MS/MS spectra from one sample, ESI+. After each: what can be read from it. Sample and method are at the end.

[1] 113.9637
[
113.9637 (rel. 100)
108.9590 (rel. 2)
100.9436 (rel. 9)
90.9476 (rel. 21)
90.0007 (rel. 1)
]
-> Reads as iron adduct ion (FeC2H4NO+). Retention 819 s.

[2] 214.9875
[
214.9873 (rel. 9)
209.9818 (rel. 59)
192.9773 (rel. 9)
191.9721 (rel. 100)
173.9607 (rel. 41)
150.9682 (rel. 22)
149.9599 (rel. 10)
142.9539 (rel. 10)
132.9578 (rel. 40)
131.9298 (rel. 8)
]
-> Likely inorganic or metal-containing ion. Retention 813 s.

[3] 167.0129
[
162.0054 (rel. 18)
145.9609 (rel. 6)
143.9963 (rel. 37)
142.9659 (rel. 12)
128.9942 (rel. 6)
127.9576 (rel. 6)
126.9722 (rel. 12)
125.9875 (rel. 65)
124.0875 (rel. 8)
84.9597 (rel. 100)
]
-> Likely inorganic or metal-containing ion. Retention 821 s.

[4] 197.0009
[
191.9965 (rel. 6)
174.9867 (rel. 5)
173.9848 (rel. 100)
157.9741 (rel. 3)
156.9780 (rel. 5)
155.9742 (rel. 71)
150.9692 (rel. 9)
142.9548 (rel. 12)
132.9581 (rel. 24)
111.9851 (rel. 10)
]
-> Likely inorganic or metal-containing ion. Retention 811 s.

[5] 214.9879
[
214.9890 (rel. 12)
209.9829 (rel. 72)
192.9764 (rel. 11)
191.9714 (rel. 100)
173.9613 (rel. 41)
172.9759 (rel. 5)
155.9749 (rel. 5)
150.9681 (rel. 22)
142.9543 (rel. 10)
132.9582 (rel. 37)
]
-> Likely inorganic or metal-containing ion. Retention 815 s.

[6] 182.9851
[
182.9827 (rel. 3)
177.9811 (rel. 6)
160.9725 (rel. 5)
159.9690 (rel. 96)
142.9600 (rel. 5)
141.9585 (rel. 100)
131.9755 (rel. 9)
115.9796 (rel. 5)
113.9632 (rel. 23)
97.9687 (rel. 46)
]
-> Likely inorganic or metal-containing ion. Retention 817 s.

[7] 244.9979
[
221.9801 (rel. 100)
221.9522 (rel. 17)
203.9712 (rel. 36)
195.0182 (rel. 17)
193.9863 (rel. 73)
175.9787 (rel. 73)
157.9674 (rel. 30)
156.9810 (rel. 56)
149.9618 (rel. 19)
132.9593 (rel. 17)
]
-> Likely inorganic or metal-containing ion. A better scan would help confirm this. Retention 827 s.

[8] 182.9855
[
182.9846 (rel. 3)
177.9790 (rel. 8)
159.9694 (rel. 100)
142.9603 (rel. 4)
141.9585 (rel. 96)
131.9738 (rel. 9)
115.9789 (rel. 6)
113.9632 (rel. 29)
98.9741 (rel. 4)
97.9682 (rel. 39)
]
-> Likely inorganic or metal-containing ion. Retention 818 s.

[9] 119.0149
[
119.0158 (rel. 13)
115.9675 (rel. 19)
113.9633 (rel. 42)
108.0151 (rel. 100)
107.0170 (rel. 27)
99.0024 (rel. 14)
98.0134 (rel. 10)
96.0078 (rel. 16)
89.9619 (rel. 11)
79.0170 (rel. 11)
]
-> Unknown. Retention 823 s.

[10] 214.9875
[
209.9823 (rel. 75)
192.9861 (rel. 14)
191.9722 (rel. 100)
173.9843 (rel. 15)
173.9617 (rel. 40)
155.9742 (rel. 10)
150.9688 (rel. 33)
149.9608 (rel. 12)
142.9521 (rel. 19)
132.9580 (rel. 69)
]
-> Likely inorganic or metal-containing ion. Retention 816 s.

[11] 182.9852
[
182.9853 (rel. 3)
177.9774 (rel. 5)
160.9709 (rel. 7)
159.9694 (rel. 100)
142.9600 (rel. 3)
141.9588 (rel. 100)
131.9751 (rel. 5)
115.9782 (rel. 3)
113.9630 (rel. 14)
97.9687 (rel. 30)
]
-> Likely inorganic or metal-containing ion. Retention 821 s.

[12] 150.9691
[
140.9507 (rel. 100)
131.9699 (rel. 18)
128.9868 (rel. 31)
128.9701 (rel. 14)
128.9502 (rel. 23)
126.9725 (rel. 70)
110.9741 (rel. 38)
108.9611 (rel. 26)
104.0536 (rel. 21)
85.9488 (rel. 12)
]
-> Tentative composition C3H6Cl2NaO+. Some main peaks are unassigned, so the spectrum may be mixed. Retention 821 s.

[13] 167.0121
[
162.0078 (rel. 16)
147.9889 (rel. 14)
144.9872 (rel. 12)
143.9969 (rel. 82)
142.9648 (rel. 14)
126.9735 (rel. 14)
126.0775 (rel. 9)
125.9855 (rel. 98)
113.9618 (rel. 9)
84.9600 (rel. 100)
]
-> Reads as calcium adduct ion (CaC5H7N2O2+). A better scan would help confirm this. Retention 826 s.

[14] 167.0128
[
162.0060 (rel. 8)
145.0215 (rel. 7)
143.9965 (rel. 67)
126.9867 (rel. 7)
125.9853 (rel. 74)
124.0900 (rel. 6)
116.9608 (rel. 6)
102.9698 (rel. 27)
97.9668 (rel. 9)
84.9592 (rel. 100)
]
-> Likely inorganic or metal-containing ion. Retention 819 s.

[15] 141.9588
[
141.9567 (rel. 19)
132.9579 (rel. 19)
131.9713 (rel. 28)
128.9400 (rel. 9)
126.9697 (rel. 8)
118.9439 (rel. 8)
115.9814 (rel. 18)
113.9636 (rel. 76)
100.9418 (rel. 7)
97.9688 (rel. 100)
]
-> Likely inorganic or metal-containing ion. Retention 813 s.

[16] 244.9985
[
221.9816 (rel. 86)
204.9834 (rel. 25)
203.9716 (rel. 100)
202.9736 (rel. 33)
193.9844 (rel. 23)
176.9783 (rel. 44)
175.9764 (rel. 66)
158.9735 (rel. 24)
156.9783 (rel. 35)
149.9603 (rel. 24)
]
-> Likely inorganic or metal-containing ion. A better scan would help confirm this. Retention 826 s.

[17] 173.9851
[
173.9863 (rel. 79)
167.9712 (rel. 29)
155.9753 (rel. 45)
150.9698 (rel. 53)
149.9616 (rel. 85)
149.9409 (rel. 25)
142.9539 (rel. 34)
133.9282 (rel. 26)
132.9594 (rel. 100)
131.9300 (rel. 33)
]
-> Likely inorganic or metal-containing ion. Retention 814 s.

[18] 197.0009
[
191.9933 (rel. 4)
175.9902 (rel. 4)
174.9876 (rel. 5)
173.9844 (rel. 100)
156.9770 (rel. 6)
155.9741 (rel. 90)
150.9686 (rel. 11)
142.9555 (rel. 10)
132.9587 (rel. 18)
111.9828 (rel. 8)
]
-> Likely inorganic or metal-containing ion. Retention 813 s.

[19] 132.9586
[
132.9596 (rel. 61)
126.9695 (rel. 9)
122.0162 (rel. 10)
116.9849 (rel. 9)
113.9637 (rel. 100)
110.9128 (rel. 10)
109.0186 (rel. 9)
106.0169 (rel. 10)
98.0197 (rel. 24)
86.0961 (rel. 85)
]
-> Reads as iron adduct ion (FeC2H5O3+). A better scan would help confirm this. Retention 821 s.

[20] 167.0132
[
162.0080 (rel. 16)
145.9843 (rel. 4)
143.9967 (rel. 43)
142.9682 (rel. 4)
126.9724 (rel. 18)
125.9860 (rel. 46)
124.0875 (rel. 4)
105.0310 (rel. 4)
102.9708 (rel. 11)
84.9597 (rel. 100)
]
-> Likely inorganic or metal-containing ion. Retention 820 s.

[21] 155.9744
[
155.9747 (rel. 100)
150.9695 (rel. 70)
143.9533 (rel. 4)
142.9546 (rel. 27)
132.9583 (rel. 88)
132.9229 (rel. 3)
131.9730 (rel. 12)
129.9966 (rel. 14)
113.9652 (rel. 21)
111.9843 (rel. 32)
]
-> Likely inorganic or metal-containing ion. Retention 820 s.

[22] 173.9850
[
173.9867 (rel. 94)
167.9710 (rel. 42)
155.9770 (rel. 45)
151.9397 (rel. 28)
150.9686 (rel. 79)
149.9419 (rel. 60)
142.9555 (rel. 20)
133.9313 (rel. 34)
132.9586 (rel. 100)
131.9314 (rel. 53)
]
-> Likely inorganic or metal-containing ion. Retention 812 s.

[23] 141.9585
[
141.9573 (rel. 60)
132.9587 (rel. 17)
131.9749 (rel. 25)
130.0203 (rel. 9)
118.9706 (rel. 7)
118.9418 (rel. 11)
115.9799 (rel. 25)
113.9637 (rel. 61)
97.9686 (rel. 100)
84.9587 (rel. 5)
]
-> Likely inorganic or metal-containing ion. Retention 811 s.

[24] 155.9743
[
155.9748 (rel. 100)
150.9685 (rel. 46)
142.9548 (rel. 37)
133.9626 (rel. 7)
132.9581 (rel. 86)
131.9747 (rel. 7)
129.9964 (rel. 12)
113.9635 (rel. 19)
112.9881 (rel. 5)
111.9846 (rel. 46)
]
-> Likely inorganic or metal-containing ion. Retention 819 s.

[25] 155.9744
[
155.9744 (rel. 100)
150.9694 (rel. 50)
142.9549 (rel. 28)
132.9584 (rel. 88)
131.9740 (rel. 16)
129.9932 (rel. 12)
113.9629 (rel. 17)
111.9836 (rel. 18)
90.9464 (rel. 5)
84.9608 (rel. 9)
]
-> Likely inorganic or metal-containing ion. Retention 821 s.

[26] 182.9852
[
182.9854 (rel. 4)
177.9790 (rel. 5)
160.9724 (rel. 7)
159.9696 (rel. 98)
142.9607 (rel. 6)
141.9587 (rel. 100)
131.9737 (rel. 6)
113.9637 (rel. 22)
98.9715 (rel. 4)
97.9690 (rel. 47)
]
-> Likely inorganic or metal-containing ion. Retention 820 s.

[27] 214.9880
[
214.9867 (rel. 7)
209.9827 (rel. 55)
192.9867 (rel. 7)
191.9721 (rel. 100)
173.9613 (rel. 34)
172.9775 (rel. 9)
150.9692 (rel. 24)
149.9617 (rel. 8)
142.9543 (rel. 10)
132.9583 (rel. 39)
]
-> Likely inorganic or metal-containing ion. Retention 814 s.

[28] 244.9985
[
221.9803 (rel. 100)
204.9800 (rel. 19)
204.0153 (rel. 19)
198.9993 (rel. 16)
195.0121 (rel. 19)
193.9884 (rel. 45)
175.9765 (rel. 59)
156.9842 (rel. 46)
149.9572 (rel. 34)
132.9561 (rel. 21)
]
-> Likely inorganic or metal-containing ion. A better scan would help confirm this. Retention 824 s.

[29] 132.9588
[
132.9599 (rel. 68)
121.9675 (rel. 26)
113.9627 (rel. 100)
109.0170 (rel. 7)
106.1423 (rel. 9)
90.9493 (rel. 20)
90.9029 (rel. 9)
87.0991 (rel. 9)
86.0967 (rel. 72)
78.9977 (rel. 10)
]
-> Reads as iron adduct ion (FeC2H5O3+). Retention 822 s.

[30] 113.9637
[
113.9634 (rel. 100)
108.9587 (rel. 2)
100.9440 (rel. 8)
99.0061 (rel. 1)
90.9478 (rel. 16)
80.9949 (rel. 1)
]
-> Reads as iron adduct ion (FeC2H4NO+). Retention 818 s.

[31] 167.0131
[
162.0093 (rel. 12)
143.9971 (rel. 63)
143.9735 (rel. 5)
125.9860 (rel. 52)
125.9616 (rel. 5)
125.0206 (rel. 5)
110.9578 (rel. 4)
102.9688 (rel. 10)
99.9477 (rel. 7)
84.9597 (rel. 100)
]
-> Likely inorganic or metal-containing ion. Retention 816 s.

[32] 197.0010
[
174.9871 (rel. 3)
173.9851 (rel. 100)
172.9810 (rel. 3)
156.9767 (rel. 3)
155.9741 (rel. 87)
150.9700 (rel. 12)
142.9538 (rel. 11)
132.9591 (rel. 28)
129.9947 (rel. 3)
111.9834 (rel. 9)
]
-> Likely inorganic or metal-containing ion. Retention 814 s.

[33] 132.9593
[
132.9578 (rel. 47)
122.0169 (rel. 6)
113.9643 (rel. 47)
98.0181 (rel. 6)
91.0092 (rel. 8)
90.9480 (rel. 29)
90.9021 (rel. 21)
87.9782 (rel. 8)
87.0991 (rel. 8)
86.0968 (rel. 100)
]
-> Likely inorganic or metal-containing ion. Retention 820 s.

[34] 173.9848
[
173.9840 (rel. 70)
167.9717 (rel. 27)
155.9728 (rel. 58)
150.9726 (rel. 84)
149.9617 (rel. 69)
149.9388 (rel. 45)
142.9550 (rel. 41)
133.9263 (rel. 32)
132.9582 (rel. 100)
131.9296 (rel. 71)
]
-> Likely inorganic or metal-containing ion. Retention 813 s.

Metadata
Mass spectrometer: maXis
Run type: blank
Study: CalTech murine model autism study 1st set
